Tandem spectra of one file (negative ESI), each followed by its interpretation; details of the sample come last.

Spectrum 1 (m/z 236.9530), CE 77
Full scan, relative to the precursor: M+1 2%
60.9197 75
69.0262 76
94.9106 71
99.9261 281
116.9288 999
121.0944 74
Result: Likely inorganic or metal-containing ion. This scan alone may not settle the call. Estimated probability 0.78. Observed at 889 s.

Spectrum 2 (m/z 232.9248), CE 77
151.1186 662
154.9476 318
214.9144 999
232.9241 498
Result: Likely inorganic or metal-containing ion. Estimated probability 0.80. The spectrum may be mixed. Observed at 889 s.

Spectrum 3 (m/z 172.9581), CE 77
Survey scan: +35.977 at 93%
40.9054 38
48.0086 31
51.0170 29
76.9701 266 CHO2S- (CH4O3S lost)
131.0829 62
136.9376 50 C2HO3S2- (2 H2O lost)
154.9476 999 C2H3O4S2- (H2O lost)
172.9578 51 precursor
Result: Ion formula probably C2H5O5S2-. This scan alone may not settle the call. Estimated probability 0.89. Observed at 890 s.

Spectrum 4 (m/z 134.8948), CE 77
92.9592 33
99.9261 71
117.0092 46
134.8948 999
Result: Likely inorganic or metal-containing ion. This scan alone may not settle the call. Estimated probability 0.78. Observed at 890 s.

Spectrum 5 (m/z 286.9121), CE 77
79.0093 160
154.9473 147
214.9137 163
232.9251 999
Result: Likely inorganic or metal-containing ion. This scan alone may not settle the call. Estimated probability 0.78. Observed at 890 s.

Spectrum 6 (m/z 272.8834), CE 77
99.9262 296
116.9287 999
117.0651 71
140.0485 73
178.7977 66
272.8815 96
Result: Likely inorganic or metal-containing ion. Estimated probability 0.65. Observed at 890 s.

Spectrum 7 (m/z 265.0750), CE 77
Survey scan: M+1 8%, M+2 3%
59.0140 999 C2H3O2-
96.9611 438 HO4S-
96.9695 440
178.1687 346
Result: Ion C10H17O6S-, likely [M-H]- of C10H18O6S; structure open. This scan alone may not settle the call. Estimated probability 0.74. Observed at 891 s.

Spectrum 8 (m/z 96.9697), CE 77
78.9592 999 CClO2- (H2O lost)
79.9579 62
96.9685 308
Result: Ion formula probably CH2ClO3-. This scan alone may not settle the call. Estimated probability 0.87. Observed at 891 s.
Candidates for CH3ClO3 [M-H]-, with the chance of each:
chloromethanetriol, OC(O)(O)Cl 21%
not listed 79%

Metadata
Source: Escherichia coli
Acquired on: Thermo Orbitrap Exploris 240
Material: bacterial cell pellet
Strain: clinical isolate
Time: 0 h
Dose: 4x MIC
Study: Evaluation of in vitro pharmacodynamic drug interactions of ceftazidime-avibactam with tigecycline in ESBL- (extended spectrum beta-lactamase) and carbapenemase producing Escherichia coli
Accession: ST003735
